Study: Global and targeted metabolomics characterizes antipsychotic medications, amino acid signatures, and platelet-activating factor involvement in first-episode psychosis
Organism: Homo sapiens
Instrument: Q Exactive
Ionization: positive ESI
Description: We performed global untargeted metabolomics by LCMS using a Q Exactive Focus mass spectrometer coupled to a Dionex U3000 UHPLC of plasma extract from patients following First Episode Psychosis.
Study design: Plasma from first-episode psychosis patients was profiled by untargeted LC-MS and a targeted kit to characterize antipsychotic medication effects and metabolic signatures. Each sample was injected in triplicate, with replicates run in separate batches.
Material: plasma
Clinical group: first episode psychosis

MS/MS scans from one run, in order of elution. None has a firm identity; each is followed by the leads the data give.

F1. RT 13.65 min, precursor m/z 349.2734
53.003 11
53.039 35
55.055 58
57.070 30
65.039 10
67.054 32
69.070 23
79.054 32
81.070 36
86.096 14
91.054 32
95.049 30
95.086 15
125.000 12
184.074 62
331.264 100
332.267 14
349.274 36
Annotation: Precursor loses H2O to 331.264. Small ions: 95.086 C7H11+, 95.049 C6H7O+, 91.054 C7H7+, 86.096 C5H12N+, 81.070 C6H9+, 79.054 C6H7+, 69.070 C5H9+, 67.054 C5H7+, 65.039 C5H5+, 57.070 C4H9+, 55.055 C4H7+, 53.039 C4H5+. Often a marker: 91.054 (benzyl or tropylium); isomers are possible.

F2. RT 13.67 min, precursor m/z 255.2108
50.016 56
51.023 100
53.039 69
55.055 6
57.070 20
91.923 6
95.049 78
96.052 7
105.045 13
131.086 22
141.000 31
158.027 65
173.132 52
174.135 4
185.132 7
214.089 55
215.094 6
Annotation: Small ions: 173.132 C13H17+, 131.086 C10H11+, 57.070 C4H9+, 55.055 C4H7+, 53.039 C4H5+, 51.023 C4H3+.

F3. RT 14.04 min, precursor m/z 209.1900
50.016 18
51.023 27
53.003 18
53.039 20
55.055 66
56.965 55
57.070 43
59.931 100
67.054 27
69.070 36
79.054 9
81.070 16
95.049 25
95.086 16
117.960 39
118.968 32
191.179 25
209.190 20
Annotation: Likely formula C14H24O ([M+H]+, ion C14H25O+). Confidence 0.82.
Peak assignments: 50.016 C4H2+•; 51.023 C4H3+; 53.003 C3HO+; 53.039 C4H5+; 55.055 C4H7+; 57.070 C4H9+; 67.054 C5H7+; 69.070 C5H9+; 79.054 C6H7+; 81.070 C6H9+; 95.049 C6H7O+; 95.086 C7H11+; 191.179 C14H23+ loss of H2O; 209.190 C14H25O+ (precursor)

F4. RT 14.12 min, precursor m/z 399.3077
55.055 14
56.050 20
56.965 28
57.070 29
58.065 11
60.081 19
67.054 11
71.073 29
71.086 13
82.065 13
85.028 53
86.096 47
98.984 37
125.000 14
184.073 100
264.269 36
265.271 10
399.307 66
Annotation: Small ions: 86.096 C5H12N+, 85.028 C4H5O2+, 82.065 C5H8N+, 71.086 C5H11+, 67.054 C5H7+, 60.081 C3H10N+, 58.065 C3H8N+, 57.070 C4H9+, 56.050 C3H6N+, 55.055 C4H7+. Often a marker: 85.028 (the acylcarnitine marker); isomers are possible.

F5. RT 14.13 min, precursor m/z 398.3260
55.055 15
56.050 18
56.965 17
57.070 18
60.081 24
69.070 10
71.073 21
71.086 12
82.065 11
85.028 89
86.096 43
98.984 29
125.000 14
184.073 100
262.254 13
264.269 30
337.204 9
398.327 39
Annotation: Small ions: 86.096 C5H12N+, 85.028 C4H5O2+, 82.065 C5H8N+, 71.086 C5H11+, 69.070 C5H9+, 60.081 C3H10N+, 57.070 C4H9+, 56.050 C3H6N+, 55.055 C4H7+. Often a marker: 85.028 (the acylcarnitine marker); isomers are possible.

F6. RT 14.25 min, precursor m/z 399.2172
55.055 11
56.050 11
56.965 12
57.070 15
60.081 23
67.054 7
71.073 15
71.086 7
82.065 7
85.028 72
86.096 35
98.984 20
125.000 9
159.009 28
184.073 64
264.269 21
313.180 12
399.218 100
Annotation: Small ions: 86.096 C5H12N+, 85.028 C4H5O2+, 82.065 C5H8N+, 71.086 C5H11+, 67.054 C5H7+, 60.081 C3H10N+, 57.070 C4H9+, 56.050 C3H6N+, 55.055 C4H7+. Often a marker: 85.028 (the acylcarnitine marker); isomers are possible.

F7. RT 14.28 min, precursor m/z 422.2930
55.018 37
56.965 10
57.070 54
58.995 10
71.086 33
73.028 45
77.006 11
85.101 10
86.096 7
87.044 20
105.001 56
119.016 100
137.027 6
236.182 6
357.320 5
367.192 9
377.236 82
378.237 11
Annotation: Precursor loses C2H7N to 377.236. Ranked ion formulas (unconfirmed): C21H44NO5S+ (score 0.67, explains 79%). Under C21H44NO5S+: main product ions: 377.236 C19H37O5S+, 137.027 C4H9O3S+, 119.016 C4H7O2S+, 105.001 C3H5O2S+, 87.044 C4H7O2+, 86.096 C5H12N+, 85.101 C6H13+, 77.006 C2H5OS+, 73.028 C3H5O2+, 71.086 C5H11+, 58.995 C2H3S+, 57.070 C4H9+, 55.018 C3H3O+.

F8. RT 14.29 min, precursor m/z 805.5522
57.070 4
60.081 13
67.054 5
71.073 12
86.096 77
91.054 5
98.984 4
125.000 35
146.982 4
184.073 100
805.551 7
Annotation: Small ions: 86.096 C5H12N+, 67.054 C5H7+, 60.081 C3H10N+.

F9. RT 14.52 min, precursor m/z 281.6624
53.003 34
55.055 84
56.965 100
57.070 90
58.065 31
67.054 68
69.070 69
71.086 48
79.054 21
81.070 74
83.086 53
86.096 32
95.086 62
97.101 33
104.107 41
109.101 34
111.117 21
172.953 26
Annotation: Small ions: 81.070 C6H9+, 79.054 C6H7+, 71.086 C5H11+, 69.070 C5H9+, 67.054 C5H7+, 58.065 C3H8N+, 57.070 C4H9+, 55.055 C4H7+.

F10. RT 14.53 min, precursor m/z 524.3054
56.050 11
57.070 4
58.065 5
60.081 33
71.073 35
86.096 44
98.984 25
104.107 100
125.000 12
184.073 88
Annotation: Small ions: 104.107 C5H14NO+, 86.096 C5H12N+, 60.081 C3H10N+, 58.065 C3H8N+, 56.050 C3H6N+. Often a marker: 104.107 (choline); isomers are possible.

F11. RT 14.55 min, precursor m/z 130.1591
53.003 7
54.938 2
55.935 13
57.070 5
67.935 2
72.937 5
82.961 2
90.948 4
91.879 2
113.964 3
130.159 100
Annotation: Best ion formula, uncertain: C8H20N+.

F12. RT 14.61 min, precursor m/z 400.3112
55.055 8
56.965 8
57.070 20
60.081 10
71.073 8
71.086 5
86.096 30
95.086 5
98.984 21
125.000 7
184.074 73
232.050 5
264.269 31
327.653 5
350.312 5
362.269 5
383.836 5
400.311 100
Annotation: Small ions: 95.086 C7H11+, 86.096 C5H12N+, 71.086 C5H11+, 60.081 C3H10N+, 57.070 C4H9+, 55.055 C4H7+.

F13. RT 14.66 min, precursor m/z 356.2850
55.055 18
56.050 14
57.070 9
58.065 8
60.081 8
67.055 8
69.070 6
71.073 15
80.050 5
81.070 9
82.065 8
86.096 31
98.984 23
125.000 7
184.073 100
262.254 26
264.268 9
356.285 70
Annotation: Small ions: 86.096 C5H12N+, 82.065 C5H8N+, 81.070 C6H9+, 80.050 C5H6N+, 69.070 C5H9+, 67.055 C5H7+, 60.081 C3H10N+, 58.065 C3H8N+, 57.070 C4H9+, 56.050 C3H6N+, 55.055 C4H7+.

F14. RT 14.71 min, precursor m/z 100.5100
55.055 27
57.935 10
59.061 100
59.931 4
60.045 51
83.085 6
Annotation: Not annotated.

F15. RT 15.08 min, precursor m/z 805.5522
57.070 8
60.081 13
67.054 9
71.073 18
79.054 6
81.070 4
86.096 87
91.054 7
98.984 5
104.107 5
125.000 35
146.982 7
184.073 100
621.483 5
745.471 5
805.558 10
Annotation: Small ions: 104.107 C5H14NO+, 91.054 C7H7+, 86.096 C5H12N+, 79.054 C6H7+, 67.054 C5H7+, 60.081 C3H10N+, 57.070 C4H9+.
